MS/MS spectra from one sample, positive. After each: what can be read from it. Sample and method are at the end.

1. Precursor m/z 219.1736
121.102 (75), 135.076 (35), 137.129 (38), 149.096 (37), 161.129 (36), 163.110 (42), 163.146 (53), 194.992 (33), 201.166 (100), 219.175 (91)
The ion is C15H23O+. It comes off at 6.6 min.

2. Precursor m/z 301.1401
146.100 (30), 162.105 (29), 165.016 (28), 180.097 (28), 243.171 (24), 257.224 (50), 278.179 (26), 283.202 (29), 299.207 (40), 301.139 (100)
The ion is C16H22NaO4+. This ion alone may not settle the call. It comes off at 6.5 min.

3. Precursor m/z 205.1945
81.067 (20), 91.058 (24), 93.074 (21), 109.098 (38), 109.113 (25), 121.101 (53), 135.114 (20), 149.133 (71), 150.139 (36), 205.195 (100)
The ion is C15H25+. Some main peaks are unassigned, so the spectrum may be mixed. It comes off at 6.5 min.

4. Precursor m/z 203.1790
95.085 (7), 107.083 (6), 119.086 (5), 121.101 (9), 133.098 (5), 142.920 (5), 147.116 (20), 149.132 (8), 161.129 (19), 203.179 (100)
The ion is C15H23+. It comes off at 6.6 min.

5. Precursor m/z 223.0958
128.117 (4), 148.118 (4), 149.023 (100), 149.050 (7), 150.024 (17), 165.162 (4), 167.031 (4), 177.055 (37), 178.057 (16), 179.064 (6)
Neutral losses: C2H6O to 177.055. Candidate ion formulas, none certain: C12H15O4+ (score 0.20, explains 29%). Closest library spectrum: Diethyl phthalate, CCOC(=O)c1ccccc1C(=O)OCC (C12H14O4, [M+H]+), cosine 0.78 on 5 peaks; too weak to name it. It comes off at 6.7 min.

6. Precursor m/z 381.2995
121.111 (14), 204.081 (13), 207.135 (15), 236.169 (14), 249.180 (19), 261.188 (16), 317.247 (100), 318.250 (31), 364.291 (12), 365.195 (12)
Ion formula probably C23H41O4+. Some main peaks are unassigned, so the spectrum may be mixed. It comes off at 6.6 min.

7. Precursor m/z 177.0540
93.986 (14), 113.961 (11), 121.026 (8), 133.101 (8), 137.129 (8), 149.022 (100, C8H5O3+ (C2H4 lost)), 150.026 (8), 154.940 (12), 167.027 (9), 177.051 (11)
The ion is C10H9O3+. This scan alone may not settle the call. It comes off at 6.5 min.
Possible structures for C10H10O4 [M+H-H2O]+ (probability): Monoethyl phthalate, CCOC(=O)c1ccccc1C(=O)O, p=0.32 | something else, p=0.68

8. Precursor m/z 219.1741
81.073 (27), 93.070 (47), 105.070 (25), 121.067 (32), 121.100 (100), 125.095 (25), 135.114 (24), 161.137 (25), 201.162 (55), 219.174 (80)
The ion is C15H23O+. Some main peaks are unassigned, so the spectrum may be mixed. It comes off at 6.6 min.

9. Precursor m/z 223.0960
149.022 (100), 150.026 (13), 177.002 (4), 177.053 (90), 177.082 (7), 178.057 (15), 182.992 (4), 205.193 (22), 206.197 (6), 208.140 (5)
Neutral losses: C2H6O to 177.053. Candidate ion formulas, none certain: C12H15O4+ (score 0.31, explains 34%). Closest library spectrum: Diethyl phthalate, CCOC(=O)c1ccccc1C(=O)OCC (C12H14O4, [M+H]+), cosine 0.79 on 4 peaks; too weak to name it. It comes off at 6.6 min.

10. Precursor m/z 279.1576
80.948 (9), 121.028 (10, C7H5O2+ (C9H18O2 lost)), 149.023 (100, C8H5O3+ (C8H18O lost)), 150.025 (11), 167.033 (10, C8H7O4+ (C8H16 lost)), 176.986 (10), 179.090 (10), 191.108 (11, C12H15O2+ (C4H8O2 lost)), 205.087 (14, C12H13O3+ (C4H10O lost)), 206.089 (9)
C16H23O4+; most likely C16H22O4 as [M+H]+. No structure assigned. It comes off at 6.5 min.
Possible structures for C16H22O4 [M+H]+ (probability): Dibutyl phthalate, CCCCOC(=O)c1ccccc1C(=O)OCCCC, p=0.16 | Diisobutyl phthalate, CC(C)COC(=O)c1ccccc1C(=O)OCC(C)C, p=0.06 | something else, p=0.78

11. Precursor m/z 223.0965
120.089 (7), 149.023 (100, C8H5O3+ (C4H10O lost)), 150.026 (11), 159.946 (6), 164.147 (6), 166.134 (7), 175.169 (6), 177.054 (69, C10H9O3+ (C2H6O lost)), 178.055 (15), 205.191 (6)
Ion formula probably C12H15O4+. May be an in-source fragment. It comes off at 6.5 min.

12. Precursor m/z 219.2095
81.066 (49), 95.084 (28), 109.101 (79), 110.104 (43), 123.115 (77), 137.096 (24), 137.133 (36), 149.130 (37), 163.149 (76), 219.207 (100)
Small ions: 163.149 C12H19+, 137.133 C10H17+. It comes off at 6.7 min.

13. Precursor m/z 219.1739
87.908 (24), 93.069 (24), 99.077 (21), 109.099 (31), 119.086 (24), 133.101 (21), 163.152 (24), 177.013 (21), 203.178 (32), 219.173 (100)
The ion is C15H23O+. Some main peaks are unassigned, so the spectrum may be mixed. It comes off at 6.6 min.

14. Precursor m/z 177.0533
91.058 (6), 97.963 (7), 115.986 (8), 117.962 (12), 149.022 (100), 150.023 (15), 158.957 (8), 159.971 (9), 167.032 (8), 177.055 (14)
Neutral losses: C2H4 to 149.022. Candidate ion formulas, none certain: C10H9O3+ (score 0.10, explains 22%). It comes off at 6.6 min.

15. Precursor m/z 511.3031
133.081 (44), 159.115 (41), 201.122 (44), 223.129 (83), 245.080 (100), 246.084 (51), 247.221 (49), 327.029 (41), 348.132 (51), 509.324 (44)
Unassigned. It comes off at 6.6 min.

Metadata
Source given for the study: Homo sapiens
Mass spectrometer: maXis
Preparation in this study: Products extracted in 50:50 ethanol/water, dried, resuspended with internal standards (fluconazole, amitriptyline); UPLC C18 column, maXis Q-TOF, positive ESI, data-dependent MS/MS, m/z 80-2000.
Study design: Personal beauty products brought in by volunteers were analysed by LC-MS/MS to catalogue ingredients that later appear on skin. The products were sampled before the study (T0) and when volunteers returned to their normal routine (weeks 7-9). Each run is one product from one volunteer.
This injection: material: personal beauty product; method: UPLC-Q-TOF maXis positive mode
Study: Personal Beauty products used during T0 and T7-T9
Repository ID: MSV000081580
